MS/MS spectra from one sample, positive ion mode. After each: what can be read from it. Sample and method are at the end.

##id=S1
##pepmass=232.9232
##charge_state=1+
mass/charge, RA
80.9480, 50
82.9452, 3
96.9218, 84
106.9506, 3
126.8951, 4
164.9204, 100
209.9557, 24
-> Likely inorganic or metal-containing ion. Confidence 0.80. Eluted at 37 s.

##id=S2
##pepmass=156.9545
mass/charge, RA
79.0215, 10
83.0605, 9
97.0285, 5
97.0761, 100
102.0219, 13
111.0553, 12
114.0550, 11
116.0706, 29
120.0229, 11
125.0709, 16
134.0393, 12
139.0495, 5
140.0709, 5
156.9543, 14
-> Not annotated. Eluted at 41 s.

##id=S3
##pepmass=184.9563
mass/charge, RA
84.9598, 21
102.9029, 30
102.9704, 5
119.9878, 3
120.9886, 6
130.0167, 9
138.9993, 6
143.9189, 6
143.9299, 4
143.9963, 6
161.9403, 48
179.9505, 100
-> Likely inorganic or metal-containing ion. Confidence 0.80. Eluted at 44 s.

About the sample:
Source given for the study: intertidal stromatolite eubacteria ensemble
Acquired on: Q Exactive
Sample: material: pool water (dissolved organic matter); method: C18 reverse phase, positive ESI, Q Exactive; setting: marine water; site: S9
Title: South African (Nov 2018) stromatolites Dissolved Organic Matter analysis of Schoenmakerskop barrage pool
